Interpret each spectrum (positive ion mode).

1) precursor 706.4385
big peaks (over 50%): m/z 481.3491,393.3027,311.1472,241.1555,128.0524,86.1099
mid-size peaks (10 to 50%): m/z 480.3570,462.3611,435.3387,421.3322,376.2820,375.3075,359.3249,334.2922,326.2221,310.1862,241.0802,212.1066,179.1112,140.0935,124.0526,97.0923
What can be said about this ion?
C34H61N5NaO9+; most likely C34H61N5O9 as [M+Na]+. No structure assigned. Another ion of the same compound would help confirm this. Estimated probability 0.84. Retention 2.5 min.
Annotated peaks: 212.1066 = C14H14NO+ | 140.0935 = C5H10N5+

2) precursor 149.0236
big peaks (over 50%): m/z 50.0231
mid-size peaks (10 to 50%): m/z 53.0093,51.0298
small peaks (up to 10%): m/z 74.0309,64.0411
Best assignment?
Ion formula probably C8H5O3+. Some main peaks are unassigned, so the spectrum may be mixed. Retention 2.5 min.

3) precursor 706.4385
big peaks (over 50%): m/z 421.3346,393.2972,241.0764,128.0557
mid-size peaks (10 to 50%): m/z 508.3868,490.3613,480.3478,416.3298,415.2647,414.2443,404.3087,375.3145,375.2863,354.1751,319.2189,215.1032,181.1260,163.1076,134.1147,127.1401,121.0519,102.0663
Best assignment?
C34H61N5NaO9+; most likely C34H61N5O9 as [M+Na]+. No structure assigned. Another ion of the same compound would help confirm this. Estimated probability 0.81. Retention 2.5 min.
Annotated peaks: 102.0663 = C3H8N3O+

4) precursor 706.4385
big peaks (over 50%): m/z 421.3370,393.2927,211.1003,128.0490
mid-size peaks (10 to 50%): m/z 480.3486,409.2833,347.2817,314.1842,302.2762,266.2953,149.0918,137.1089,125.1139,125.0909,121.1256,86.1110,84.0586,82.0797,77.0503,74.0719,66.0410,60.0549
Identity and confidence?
C34H61N5NaO9+; most likely C34H61N5O9 as [M+Na]+. No structure assigned. Another ion of the same compound would help confirm this. Estimated probability 0.82. Retention 2.5 min.
Annotated peaks: 347.2817 = C20H35N4O+ | 302.2762 = C16H36N3O2+ | 128.0490 = C9H6N+

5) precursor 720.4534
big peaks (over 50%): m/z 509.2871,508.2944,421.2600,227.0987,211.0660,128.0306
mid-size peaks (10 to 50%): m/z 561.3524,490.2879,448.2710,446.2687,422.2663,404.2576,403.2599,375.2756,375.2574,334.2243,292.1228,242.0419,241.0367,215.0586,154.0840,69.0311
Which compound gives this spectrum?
Ion formula probably C35H63N5NaO9+. Another ion of the same compound would help confirm this. Estimated probability 0.77. Retention 2.5 min.
Annotated peaks: 509.2871 = C26H41N2O8+ | 404.2576 = C18H39NNaO7+ | 403.2599 = C23H35N2O4+ | 211.0660 = C4H11N4O6+ | 154.0840 = C6H13NNaO2+ | 128.0306 = C3H7NNaO3+ | 69.0311 = C2H6NaO+

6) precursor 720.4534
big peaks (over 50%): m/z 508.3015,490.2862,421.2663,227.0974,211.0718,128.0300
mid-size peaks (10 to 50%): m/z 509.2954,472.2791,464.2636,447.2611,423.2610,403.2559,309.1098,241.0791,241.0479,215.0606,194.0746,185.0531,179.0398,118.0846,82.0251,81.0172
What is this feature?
Ion formula probably C35H63N5NaO9+. Another ion of the same compound would help confirm this. Estimated probability 0.77. Retention 2.6 min.
Annotated peaks: 194.0746 = C5H12N3O5+ | 185.0531 = C5H10N2NaO4+ | 82.0251 = C2H5NNaO+

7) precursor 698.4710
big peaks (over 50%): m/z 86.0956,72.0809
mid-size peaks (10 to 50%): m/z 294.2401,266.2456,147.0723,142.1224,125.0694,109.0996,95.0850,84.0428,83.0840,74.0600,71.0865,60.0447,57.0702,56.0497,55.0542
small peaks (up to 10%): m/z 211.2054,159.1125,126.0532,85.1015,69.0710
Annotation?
C35H64N5O9+; most likely C35H63N5O9 as [M+H]+. No structure assigned. Estimated probability 0.74. Retention 2.6 min.
Chance of each structure for C35H63N5O9 [M+H]+: CCCCCCCCCCCCCC(=O)NC1C(=O)NC(CO)C(=O)NC(CO)C(=O)NC(C(C)C)C(=O)NC(C(C)CC)C(=O)OC1C (in silico) (0.13) | something else (0.87)
Annotated peaks: 266.2456 = C17H32NO+ | 211.2054 = C14H27O+ | 159.1125 = C7H15N2O2+ | 142.1224 = C8H16NO+ | 109.0996 = C8H13+ | 95.0850 = C7H11+ | 86.0956 = C5H12N+ | 85.1015 = C6H13+ | 83.0840 = C6H11+ | 74.0600 = C3H8NO+ | 72.0809 = C4H10N+ | 71.0865 = C5H11+ | 69.0710 = C5H9+ | 60.0447 = C2H6NO+ | 57.0702 = C4H9+ | 56.0497 = C3H6N+ | 55.0542 = C4H7+

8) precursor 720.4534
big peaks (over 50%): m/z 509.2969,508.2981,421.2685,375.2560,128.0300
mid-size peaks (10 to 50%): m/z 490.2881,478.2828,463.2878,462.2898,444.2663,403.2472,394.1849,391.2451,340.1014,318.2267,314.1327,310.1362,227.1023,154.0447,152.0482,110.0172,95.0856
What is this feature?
Ion formula probably C35H63N5NaO9+. Another ion of the same compound would help confirm this. Estimated probability 0.74. Retention 2.6 min.
Annotated peaks: 95.0856 = C7H11+

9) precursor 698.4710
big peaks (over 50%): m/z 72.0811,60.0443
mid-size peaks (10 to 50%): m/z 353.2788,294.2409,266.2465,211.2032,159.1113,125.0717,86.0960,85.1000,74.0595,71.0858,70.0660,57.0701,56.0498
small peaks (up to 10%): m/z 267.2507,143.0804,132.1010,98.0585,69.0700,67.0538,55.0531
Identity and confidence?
C35H64N5O9+; most likely C35H63N5O9 as [M+H]+. No structure assigned. Estimated probability 0.73. Retention 2.6 min.
Chance of each structure for C35H63N5O9 [M+H]+: CCCCCCCCCCCCCC(=O)NC1C(=O)NC(CO)C(=O)NC(CO)C(=O)NC(C(C)C)C(=O)NC(C(C)CC)C(=O)OC1C (in silico) (0.13) | something else (0.87)
Annotated peaks: 353.2788 = C20H37N2O3+ | 294.2409 = C18H32NO2+ | 266.2465 = C17H32NO+ | 159.1113 = C7H15N2O2+ | 143.0804 = C6H11N2O2+ | 132.1010 = C6H14NO2+ | 125.0717 = C6H9N2O+ | 86.0960 = C5H12N+ | 85.1000 = C6H13+ | 74.0595 = C3H8NO+ | 72.0811 = C4H10N+ | 71.0858 = C5H11+ | 70.0660 = C4H8N+ | 69.0700 = C5H9+ | 67.0538 = C5H7+ | 60.0443 = C2H6NO+ | 57.0701 = C4H9+ | 56.0498 = C3H6N+ | 55.0531 = C4H7+

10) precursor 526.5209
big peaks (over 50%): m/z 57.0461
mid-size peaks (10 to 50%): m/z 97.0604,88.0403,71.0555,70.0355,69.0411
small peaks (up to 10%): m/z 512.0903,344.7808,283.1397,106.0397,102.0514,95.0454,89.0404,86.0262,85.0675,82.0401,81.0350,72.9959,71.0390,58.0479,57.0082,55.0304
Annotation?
Composition C33H68NO3+; not identified further. This scan alone may not settle the call. Some main peaks are unassigned, so the spectrum may be mixed. Retention 2.6 min.

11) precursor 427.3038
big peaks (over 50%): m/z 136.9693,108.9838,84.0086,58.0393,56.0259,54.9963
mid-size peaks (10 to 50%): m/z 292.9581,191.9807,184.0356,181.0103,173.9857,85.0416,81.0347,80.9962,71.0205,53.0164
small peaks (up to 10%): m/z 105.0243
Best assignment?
Small ions: 84.0086 C3H2NO2+, 81.0347 C5H5O+. No confident formula. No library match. Retention 2.6 min.

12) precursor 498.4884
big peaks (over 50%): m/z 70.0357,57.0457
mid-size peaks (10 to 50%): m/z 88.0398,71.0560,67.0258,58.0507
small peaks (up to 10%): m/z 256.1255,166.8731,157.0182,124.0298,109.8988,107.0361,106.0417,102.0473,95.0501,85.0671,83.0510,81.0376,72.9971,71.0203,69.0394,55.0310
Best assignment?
Composition C31H64NO3+; not identified further. This scan alone may not settle the call. Some main peaks are unassigned, so the spectrum may be mixed. Retention 2.6 min.

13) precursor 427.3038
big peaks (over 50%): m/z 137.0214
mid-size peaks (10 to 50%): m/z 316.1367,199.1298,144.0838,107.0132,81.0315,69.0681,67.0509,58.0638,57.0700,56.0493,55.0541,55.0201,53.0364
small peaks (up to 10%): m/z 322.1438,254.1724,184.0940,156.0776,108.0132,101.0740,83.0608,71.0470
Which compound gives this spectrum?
Small ions: 83.0608 C4H7N2+, 69.0681 C5H9+, 58.0638 C3H8N+, 57.0700 C4H9+, 56.0493 C3H6N+, 55.0541 C4H7+. No confident formula. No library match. Retention 2.6 min.

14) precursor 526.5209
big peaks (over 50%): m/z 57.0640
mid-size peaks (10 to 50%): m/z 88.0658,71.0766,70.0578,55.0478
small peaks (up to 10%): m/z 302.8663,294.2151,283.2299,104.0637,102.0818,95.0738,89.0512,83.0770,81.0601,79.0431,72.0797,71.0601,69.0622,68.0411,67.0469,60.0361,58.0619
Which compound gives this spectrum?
Composition C33H68NO3+; not identified further. This scan alone may not settle the call. Some main peaks are unassigned, so the spectrum may be mixed. Retention 2.6 min.

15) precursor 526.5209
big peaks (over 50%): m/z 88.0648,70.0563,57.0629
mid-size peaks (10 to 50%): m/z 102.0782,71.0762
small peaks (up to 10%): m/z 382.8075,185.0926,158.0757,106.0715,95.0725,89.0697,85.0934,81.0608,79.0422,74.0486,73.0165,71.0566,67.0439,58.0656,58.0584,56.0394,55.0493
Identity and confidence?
Composition C33H68NO3+; not identified further. This scan alone may not settle the call. Some main peaks are unassigned, so the spectrum may be mixed. Retention 2.6 min.

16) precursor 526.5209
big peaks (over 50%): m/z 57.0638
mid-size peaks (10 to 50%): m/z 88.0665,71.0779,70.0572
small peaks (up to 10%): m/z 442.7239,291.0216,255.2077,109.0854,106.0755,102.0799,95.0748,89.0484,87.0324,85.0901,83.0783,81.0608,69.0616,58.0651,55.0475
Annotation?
Composition C33H68NO3+; not identified further. This scan alone may not settle the call. Some main peaks are unassigned, so the spectrum may be mixed. Retention 2.7 min.

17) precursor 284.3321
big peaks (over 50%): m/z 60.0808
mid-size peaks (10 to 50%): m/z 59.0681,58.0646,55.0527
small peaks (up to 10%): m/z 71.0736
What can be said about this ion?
Tentatively cetrimonium, CCCCCCCCCCCCCCCC[N+](C)(C)C or a related isomer (C19H42N, [M]+). Estimated probability 0.68. Retention 2.7 min.
Chance of each structure for C19H42N [M]+: cetrimonium, CCCCCCCCCCCCCCCC[N+](C)(C)C (0.68) | something else (0.32)
Annotated peaks: 60.0808 = C3H10N+ | 58.0646 = C3H8N+ | 55.0527 = C4H7+

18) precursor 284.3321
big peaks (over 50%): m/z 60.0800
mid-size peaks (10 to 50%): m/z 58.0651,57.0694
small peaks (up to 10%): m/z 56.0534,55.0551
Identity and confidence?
[M]+ of C19H42N; probably cetrimonium, CCCCCCCCCCCCCCCC[N+](C)(C)C or a near isomer. Class: Organonitrogen compounds. Estimated probability 0.89. Retention 2.7 min.
Chance of each structure for C19H42N [M]+: cetrimonium, CCCCCCCCCCCCCCCC[N+](C)(C)C (0.89) | something else (0.11)
Annotated peaks: 60.0800 = C3H10N+ | 58.0651 = C3H8N+ | 57.0694 = C4H9+ | 55.0551 = C4H7+

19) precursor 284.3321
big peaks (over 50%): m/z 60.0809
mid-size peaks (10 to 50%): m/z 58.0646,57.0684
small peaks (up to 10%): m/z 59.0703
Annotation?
[M]+ of C19H42N; probably cetrimonium, CCCCCCCCCCCCCCCC[N+](C)(C)C or a near isomer. Class: Organonitrogen compounds. Estimated probability 0.89. Retention 2.8 min.
Chance of each structure for C19H42N [M]+: cetrimonium, CCCCCCCCCCCCCCCC[N+](C)(C)C (0.89) | something else (0.11)
Annotated peaks: 60.0809 = C3H10N+ | 58.0646 = C3H8N+ | 57.0684 = C4H9+

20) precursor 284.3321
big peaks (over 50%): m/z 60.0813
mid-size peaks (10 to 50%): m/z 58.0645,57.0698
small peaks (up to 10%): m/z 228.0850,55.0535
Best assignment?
[M]+ of C19H42N; probably cetrimonium, CCCCCCCCCCCCCCCC[N+](C)(C)C or a near isomer. Class: Organonitrogen compounds. Estimated probability 0.89. Retention 2.8 min.
Chance of each structure for C19H42N [M]+: cetrimonium, CCCCCCCCCCCCCCCC[N+](C)(C)C (0.89) | something else (0.11)
Annotated peaks: 60.0813 = C3H10N+ | 58.0645 = C3H8N+ | 57.0698 = C4H9+ | 55.0535 = C4H7+

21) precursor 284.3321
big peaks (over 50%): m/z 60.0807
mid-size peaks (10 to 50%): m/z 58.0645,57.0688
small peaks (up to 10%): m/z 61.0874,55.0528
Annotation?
[M]+ of C19H42N; probably cetrimonium, CCCCCCCCCCCCCCCC[N+](C)(C)C or a near isomer. Class: Organonitrogen compounds. Estimated probability 0.89. Retention 2.8 min.
Chance of each structure for C19H42N [M]+: cetrimonium, CCCCCCCCCCCCCCCC[N+](C)(C)C (0.89) | something else (0.11)
Annotated peaks: 60.0807 = C3H10N+ | 58.0645 = C3H8N+ | 57.0688 = C4H9+ | 55.0528 = C4H7+

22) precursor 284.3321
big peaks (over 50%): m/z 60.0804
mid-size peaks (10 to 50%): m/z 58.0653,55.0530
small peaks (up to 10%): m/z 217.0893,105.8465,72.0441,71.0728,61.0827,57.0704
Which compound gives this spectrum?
[M]+ of C19H42N; probably cetrimonium, CCCCCCCCCCCCCCCC[N+](C)(C)C or a near isomer. Class: Organonitrogen compounds. Estimated probability 0.89. Retention 2.8 min.
Chance of each structure for C19H42N [M]+: cetrimonium, CCCCCCCCCCCCCCCC[N+](C)(C)C (0.89) | something else (0.11)
Annotated peaks: 60.0804 = C3H10N+ | 58.0653 = C3H8N+ | 57.0704 = C4H9+ | 55.0530 = C4H7+

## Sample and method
Organism or sample type: Antarctic bacteria
Mass spectrometer: Agilent QTOF
Sample: medium: CGA
Study: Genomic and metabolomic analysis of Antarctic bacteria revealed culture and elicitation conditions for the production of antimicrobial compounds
